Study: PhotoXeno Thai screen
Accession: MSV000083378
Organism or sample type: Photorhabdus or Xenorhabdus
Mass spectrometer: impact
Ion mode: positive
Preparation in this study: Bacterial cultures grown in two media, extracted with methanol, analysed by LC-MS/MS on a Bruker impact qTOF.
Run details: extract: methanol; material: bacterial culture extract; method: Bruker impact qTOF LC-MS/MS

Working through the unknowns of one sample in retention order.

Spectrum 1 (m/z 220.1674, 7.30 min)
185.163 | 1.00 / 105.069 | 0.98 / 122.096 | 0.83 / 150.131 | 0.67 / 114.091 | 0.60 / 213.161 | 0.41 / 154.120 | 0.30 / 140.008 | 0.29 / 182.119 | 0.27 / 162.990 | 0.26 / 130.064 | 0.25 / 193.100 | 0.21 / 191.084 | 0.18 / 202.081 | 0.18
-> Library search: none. No formula scored well. Low-mass fragments fit 122.096 C8H12N+.

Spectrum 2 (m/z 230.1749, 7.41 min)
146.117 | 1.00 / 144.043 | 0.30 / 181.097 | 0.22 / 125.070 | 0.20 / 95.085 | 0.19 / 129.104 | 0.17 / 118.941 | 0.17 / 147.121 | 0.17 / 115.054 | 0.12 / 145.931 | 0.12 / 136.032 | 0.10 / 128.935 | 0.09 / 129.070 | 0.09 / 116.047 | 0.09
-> Best ion formula, uncertain: C12H24NO3+. Much of the strong signal is not assigned to this ion.

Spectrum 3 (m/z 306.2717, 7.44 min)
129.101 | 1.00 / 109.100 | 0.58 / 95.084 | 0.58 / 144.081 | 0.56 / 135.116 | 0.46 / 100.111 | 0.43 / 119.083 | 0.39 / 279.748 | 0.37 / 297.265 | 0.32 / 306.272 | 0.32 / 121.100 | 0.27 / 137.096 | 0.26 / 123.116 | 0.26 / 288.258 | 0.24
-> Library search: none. No formula scored well. Low-mass fragments fit 100.111 C6H14N+.

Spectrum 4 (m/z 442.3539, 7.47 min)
442.352 | 1.00 <C25H48NO5+ (precursor)> / 389.306 | 0.45 <C25H41O3+ (2 H2O + NH3 lost)> / 371.294 | 0.35 <C25H39O2+ (H9NO3 lost)> / 173.129 | 0.27 / 129.102 | 0.18 / 121.100 | 0.16 <C9H13+> / 95.084 | 0.15 <C7H11+> / 245.187 | 0.15 / 372.295 | 0.13 / 201.123 | 0.12 / 135.116 | 0.11 <C10H15+> / 109.100 | 0.11 <C8H13+> / 353.285 | 0.10 <C25H37O+ (H11NO4 lost)> / 97.100 | 0.09 <C7H13+>
-> Best ion formula, uncertain: C25H48NO5+. This scan alone may not settle the call. Estimated probability 0.70.

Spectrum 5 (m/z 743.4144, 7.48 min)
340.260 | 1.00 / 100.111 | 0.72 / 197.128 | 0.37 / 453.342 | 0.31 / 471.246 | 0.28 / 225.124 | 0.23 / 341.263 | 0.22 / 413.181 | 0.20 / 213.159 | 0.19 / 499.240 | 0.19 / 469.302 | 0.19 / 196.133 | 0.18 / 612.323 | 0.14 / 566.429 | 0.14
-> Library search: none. No formula scored well. Low-mass fragments fit 100.111 C6H14N+.

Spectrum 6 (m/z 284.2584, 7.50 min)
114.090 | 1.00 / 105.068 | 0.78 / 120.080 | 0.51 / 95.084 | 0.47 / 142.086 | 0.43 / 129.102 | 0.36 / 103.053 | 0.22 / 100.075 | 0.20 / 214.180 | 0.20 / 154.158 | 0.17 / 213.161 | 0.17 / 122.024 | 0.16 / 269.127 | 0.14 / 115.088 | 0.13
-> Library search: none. Ranked ion formulas (unconfirmed): C17H34NO2+ (76% of fragment height). Low-mass fragments fit 154.158 C10H20N+.

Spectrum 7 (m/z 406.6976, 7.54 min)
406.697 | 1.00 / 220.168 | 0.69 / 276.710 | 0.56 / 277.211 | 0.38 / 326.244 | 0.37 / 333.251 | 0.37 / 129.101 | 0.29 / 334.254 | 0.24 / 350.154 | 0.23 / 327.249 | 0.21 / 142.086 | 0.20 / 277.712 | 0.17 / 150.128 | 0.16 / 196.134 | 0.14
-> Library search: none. No formula scored well. Low-mass fragments fit 150.128 C10H16N+.

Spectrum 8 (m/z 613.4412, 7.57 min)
326.244 | 1.00 / 453.343 | 0.30 / 213.159 | 0.28 <C11H21N2O2+> / 327.247 | 0.18 / 340.259 | 0.18 / 185.165 | 0.13 <C10H21N2O+> / 210.149 | 0.11 <C12H20NO2+> / 454.346 | 0.09 / 142.086 | 0.05 <C7H12NO2+> / 227.175 | 0.04 / 100.111 | 0.04 / 341.262 | 0.03 / 114.090 | 0.03 / 328.250 | 0.03
-> Tentatively CNC(C(=O)N(C)C(C(=O)N(C)C(C(=O)N(C)C(C(=O)NCCc1c[nH]c2ccccc12)C(C)C)C(C)C)C(C)C)C(C)C or a related isomer (C34H56N6O4, [M+H]+). Class: Carboxylic acids and derivatives. Estimated probability 0.51.

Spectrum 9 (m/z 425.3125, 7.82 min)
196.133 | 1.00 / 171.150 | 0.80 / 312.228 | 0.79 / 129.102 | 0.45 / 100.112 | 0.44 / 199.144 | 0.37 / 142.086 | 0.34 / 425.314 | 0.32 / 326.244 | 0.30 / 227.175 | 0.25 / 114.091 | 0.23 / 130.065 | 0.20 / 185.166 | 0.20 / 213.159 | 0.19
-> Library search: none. No formula scored well. Low-mass fragments fit 100.112 C6H14N+.

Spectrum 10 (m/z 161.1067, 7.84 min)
144.080 | 1.00 <C10H10N+ (NH3 lost)> / 143.071 | 0.71 / 118.064 | 0.70 <C8H8N+ (C2H5N lost)> / 117.057 | 0.58 / 117.067 | 0.54 / 106.991 | 0.34 / 115.053 | 0.25 <C9H7+ (CH6N2 lost)> / 116.975 | 0.24 / 119.069 | 0.22 / 130.077 | 0.21 / 128.068 | 0.20 / 132.082 | 0.18 / 155.056 | 0.17 / 145.086 | 0.17
-> C10H13N2+; most likely C10H12N2 as [M+H]+. No structure assigned. Estimated probability 0.72.
Candidates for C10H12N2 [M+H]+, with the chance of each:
- Anatabine, C1=CCC(c2cccnc2)NC1 (7%)
- Tryptamine, NCCc1c[nH]c2ccccc12 (4%)
- something else (89%)

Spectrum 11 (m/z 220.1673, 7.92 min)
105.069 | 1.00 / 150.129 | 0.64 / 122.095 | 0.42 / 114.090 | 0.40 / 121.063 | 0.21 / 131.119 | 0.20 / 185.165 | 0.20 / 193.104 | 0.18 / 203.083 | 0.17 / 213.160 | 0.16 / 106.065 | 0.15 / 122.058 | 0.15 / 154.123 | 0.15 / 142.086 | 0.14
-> Best ion formula, uncertain: C14H22NO+.

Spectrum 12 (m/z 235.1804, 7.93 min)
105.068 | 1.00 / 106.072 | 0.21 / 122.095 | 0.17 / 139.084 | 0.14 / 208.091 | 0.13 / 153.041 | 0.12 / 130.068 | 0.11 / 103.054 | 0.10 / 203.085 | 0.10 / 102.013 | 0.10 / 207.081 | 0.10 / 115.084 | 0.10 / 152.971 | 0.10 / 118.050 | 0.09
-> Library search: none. Ranked ion formulas (unconfirmed): C14H23N2O+ (29% of fragment height).

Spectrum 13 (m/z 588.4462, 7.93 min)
340.259 | 1.00 / 100.111 | 0.68 <C6H14N+> / 467.359 | 0.27 / 341.262 | 0.17 / 227.175 | 0.15 <C12H23N2O2+> / 213.160 | 0.13 <C11H21N2O2+> / 199.181 | 0.12 <C11H23N2O+> / 185.165 | 0.09 <C10H21N2O+> / 354.274 | 0.09 / 210.148 | 0.07 <C12H20NO2+> / 224.165 | 0.07 <C13H22NO2+> / 468.361 | 0.07 / 142.086 | 0.05 <C7H12NO2+> / 101.114 | 0.04
-> Tentatively CNC(C(=O)N(C)C(C(=O)N(C)C(C(=O)N(C)C(CC(C)C)C(=O)NCCc1ccccc1)C(C)C)C(C)C)C(C)C or a related isomer (C33H57N5O4, [M+H]+). Class: Carboxylic acids and derivatives. Estimated probability 0.51.

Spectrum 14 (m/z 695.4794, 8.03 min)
695.480 | 1.00 <C37H64N6NaO5+ (precursor)> / 326.243 | 0.34 / 439.330 | 0.14 / 340.261 | 0.10 / 453.343 | 0.09 / 196.132 | 0.08 <C11H18NO2+> / 100.110 | 0.05 <C6H14N+> / 213.158 | 0.05 / 327.248 | 0.04 / 185.164 | 0.04 <C10H21N2O+> / 210.149 | 0.03 <C12H20NO2+> / 483.331 | 0.03 / 341.261 | 0.03 / 116.068 | 0.03
-> C37H64N6NaO5+; most likely C37H64N6O5 as [M+Na]+. No structure assigned. Class: Carboxylic acids and derivatives. Another ion of the same compound would help confirm this. Estimated probability 0.86.

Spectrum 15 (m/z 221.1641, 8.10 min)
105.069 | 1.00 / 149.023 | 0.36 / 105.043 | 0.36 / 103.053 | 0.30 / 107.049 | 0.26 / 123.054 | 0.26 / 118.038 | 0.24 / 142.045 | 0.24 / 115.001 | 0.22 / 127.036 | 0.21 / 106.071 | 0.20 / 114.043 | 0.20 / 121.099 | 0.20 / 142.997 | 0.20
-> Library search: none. No formula scored well.

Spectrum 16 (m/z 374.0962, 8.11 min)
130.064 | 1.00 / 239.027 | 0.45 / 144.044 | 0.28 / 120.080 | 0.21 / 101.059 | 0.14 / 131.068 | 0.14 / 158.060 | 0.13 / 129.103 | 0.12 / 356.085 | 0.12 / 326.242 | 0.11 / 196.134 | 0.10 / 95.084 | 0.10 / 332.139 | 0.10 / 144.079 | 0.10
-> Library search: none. Ranked ion formulas (unconfirmed): C17H16N3O7+ (84% of fragment height). The first would be C17H15N3O7 as [M+H]+. Under C17H16N3O7+: assigned ions: 356.085 C17H14N3O6+, 239.027 C9H7N2O6+, 158.060 C10H8NO+, 144.079 C10H10N+, 144.044 C9H6NO+, 130.064 C9H8N+, 120.080 C8H10N+, 101.059 C5H9O2+, 95.084 C7H11+. Precursor loses H2O to 356.085.

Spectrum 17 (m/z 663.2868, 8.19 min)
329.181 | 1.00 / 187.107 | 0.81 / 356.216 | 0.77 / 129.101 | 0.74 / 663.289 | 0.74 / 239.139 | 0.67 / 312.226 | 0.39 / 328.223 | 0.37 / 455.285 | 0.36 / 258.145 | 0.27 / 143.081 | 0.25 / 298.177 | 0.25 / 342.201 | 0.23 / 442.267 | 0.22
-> C35H40N6NaO6+; most likely C35H40N6O6 as [M+Na]+. No structure assigned. Another ion of the same compound would help confirm this. Estimated probability 0.85.

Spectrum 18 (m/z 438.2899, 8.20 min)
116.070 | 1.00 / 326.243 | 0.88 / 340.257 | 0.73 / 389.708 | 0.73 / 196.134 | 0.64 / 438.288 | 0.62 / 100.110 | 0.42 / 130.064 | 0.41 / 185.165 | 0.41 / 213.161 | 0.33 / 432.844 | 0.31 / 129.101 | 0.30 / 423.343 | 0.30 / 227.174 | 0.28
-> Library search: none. No formula scored well. Low-mass fragments fit 116.070 C5H10NO2+, 100.110 C6H14N+.

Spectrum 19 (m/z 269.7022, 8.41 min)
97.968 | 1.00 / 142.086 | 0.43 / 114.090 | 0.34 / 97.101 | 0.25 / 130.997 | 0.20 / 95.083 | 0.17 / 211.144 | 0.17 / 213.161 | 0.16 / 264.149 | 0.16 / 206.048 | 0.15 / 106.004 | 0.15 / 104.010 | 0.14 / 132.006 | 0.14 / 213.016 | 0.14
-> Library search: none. No formula scored well.

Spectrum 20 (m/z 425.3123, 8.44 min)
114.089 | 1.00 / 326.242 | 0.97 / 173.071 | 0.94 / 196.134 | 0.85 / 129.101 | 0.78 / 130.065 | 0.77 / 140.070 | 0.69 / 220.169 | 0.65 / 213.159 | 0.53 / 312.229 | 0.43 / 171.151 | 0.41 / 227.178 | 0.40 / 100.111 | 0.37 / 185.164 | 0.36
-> The ion at 213.159 would be the monomer if this is a proton-bound dimer. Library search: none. No formula scored well. Low-mass fragments fit 100.111 C6H14N+.

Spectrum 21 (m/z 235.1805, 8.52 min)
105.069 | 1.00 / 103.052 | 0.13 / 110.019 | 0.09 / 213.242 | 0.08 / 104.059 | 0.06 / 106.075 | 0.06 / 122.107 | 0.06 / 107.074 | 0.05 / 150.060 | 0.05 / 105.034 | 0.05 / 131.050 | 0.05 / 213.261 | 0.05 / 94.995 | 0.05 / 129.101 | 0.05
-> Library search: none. Ranked ion formulas (unconfirmed): C14H23N2O+ (45% of fragment height).

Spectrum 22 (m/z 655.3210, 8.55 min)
159.091 | 1.00 <C10H11N2+> / 354.181 | 0.95 / 285.123 | 0.84 / 326.186 | 0.52 / 302.149 | 0.47 / 116.069 | 0.34 <C5H10NO2+> / 283.166 | 0.33 / 214.096 | 0.26 <C12H12N3O+> / 540.263 | 0.25 <C31H34N5O4+> / 130.064 | 0.25 <C9H8N+> / 355.183 | 0.20 / 124.111 | 0.18 <C8H14N+> / 242.129 | 0.15 <C14H16N3O+> / 345.172 | 0.15
-> Tentatively Xeneprotide B, CC(C)CC(=O)NC1C(=O)NC(Cc2c[nH]c3ccccc23)C(=O)NC(Cc2c[nH]c3ccccc23)C(=O)N2CCCC2C(=O)OC1C or a related isomer (C36H42N6O6, [M+H]+). Class: Peptidomimetics. Estimated probability 0.51.
Candidates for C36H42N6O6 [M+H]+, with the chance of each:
- Xeneprotide B, CC(C)CC(=O)NC1C(=O)NC(Cc2c[nH]c3ccccc23)C(=O)NC(Cc2c[nH]c3ccccc23)C(=O)N2CCCC2C(=O)OC1C (51%)
- something else (49%)

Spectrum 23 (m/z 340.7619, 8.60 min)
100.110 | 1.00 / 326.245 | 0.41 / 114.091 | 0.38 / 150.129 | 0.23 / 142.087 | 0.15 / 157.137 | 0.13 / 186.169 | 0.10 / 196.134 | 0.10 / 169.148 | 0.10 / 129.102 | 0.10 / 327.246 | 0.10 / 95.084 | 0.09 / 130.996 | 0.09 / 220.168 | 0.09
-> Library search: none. No formula scored well. Low-mass fragments fit 100.110 C6H14N+.

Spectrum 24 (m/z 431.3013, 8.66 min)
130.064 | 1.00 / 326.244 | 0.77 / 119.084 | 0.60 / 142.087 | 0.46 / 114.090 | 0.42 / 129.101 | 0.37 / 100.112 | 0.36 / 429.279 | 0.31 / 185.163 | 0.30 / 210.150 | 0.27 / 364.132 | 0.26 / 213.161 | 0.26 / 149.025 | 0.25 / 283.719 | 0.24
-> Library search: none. No formula scored well. Low-mass fragments fit 100.112 C6H14N+.

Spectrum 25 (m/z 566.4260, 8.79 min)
210.149 | 1.00 <C12H20NO2+> / 326.243 | 0.89 <C17H32N3O3+> / 196.133 | 0.52 <C11H18NO2+> / 340.259 | 0.43 <C18H34N3O3+> / 566.427 | 0.39 <C30H56N5O5+ (precursor)> / 213.160 | 0.32 / 142.086 | 0.27 <C7H12NO2+> / 453.341 | 0.25 / 327.247 | 0.22 / 439.327 | 0.20 / 185.164 | 0.18 <C10H21N2O+> / 227.175 | 0.17 <C12H23N2O2+> / 100.110 | 0.13 <C6H14N+> / 199.178 | 0.12 <C11H23N2O+>
-> Best ion formula, uncertain: C30H56N5O5+. Estimated probability 0.61.

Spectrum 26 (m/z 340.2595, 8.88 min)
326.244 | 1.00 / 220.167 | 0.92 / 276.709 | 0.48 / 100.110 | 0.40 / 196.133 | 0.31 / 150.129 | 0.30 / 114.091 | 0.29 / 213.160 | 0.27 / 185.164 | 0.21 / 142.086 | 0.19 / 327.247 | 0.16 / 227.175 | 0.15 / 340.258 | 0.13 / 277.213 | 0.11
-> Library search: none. No formula scored well. Low-mass fragments fit 150.129 C10H16N+, 100.110 C6H14N+.

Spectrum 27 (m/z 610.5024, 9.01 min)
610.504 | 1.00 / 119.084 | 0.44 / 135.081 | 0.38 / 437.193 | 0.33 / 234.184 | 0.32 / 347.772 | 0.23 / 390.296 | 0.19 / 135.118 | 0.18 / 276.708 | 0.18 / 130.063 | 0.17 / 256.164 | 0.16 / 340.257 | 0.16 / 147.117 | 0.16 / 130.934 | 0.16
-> The ion is C36H68NO6+. This scan alone may not settle the call.

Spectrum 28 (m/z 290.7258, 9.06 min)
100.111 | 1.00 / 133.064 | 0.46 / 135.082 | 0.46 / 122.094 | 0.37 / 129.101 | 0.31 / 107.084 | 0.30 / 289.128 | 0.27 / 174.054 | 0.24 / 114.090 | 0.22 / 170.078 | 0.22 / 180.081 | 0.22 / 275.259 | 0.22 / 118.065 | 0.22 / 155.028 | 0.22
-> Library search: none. No formula scored well.

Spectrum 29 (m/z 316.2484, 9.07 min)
132.101 | 1.00 <C6H14NO2+> / 256.263 | 0.55 / 95.083 | 0.19 <C7H11+> / 97.063 | 0.13 <C6H9O+> / 149.132 | 0.12 <C11H17+> / 257.267 | 0.11 / 97.099 | 0.11 <C7H13+> / 107.083 | 0.10 / 130.085 | 0.09 <C6H12NO2+> / 123.116 | 0.07 <C9H15+> / 121.101 | 0.07 <C9H13+> / 119.085 | 0.06 <C9H11+> / 154.121 | 0.06 <C9H16NO+> / 105.069 | 0.05 <C8H9+>
-> Best ion formula, uncertain: C17H34NO4+. Estimated probability 0.60.
